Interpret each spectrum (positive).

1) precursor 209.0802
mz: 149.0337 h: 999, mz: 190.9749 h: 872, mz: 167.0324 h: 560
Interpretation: The ion is C11H13O4+. This scan alone may not settle the call. Some main peaks are unassigned, so the spectrum may be mixed. Retention time: 8.7 min.

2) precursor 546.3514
mz: 487.2791 h: 999 id: C23H45NaO7P+ (loss of C3H9N), mz: 146.9816 h: 938 id: C2H5NaO4P+, mz: 341.3045 h: 639 id: C21H41O3+, mz: 546.3534 h: 182 id: C26H54NNaO7P+ (precursor), mz: 104.1066 h: 81 id: C5H14NO+, mz: 363.2864 h: 29
Interpretation: Probably LPC 18:0, C26H54NO7P, as [M+Na]+. (p = 0.74). Retention time: 8.8 min.

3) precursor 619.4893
mz: 619.4890 h: 999 id: C36H68NaO6+ (precursor), mz: 339.2501 h: 575 id: C18H36NaO4+, mz: 187.0058 h: 48, mz: 337.2348 h: 43, mz: 172.9902 h: 41, mz: 341.1774 h: 25, mz: 149.0231 h: 24 id: C8H5O3+, mz: 201.0216 h: 24
mz: 185.0108 h: 19, mz: 339.1548 h: 19, mz: 338.2386 h: 17, mz: 170.9947 h: 16
Interpretation: Tentative composition C36H68NaO6+. This scan alone may not settle the call. (p = 0.88). Retention time: 9.0 min.

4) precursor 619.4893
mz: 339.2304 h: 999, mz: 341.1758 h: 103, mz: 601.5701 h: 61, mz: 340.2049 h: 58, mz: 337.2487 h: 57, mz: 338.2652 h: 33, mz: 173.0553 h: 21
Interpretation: Tentative composition C36H68NaO6+. This scan alone may not settle the call. Retention time: 9.0 min.

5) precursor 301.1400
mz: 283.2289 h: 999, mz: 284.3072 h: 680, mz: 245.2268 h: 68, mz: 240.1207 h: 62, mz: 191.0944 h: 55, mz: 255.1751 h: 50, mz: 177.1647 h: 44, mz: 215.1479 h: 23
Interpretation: Tentative composition C16H22NaO4+. This scan alone may not settle the call. Retention time: 9.0 min.

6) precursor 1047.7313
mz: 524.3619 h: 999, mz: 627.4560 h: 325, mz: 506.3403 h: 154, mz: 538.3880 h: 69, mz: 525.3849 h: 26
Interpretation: The ion is C52H109N2O14P2+. This scan alone may not settle the call. Some main peaks are unassigned, so the spectrum may be mixed. Retention time: 9.0 min.

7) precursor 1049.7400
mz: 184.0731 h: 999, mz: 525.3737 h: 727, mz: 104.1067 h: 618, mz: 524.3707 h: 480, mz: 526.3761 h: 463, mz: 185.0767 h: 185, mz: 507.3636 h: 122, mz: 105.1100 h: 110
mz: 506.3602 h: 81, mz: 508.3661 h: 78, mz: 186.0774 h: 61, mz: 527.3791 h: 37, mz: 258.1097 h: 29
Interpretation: The ion is C52H109N2O14P2+. What was isolated is the M+2 isotope of that ion. Retention time: 9.1 min.

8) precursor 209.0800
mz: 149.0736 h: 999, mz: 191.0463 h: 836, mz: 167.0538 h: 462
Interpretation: Tentative composition C11H13O4+. This scan alone may not settle the call. Some main peaks are unassigned, so the spectrum may be mixed. Retention time: 9.4 min.

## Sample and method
MS platform: LTQ Velos ETD
Method: LC-MS/MS lipidomics positive mode
Run type: pooled QC
Dataset: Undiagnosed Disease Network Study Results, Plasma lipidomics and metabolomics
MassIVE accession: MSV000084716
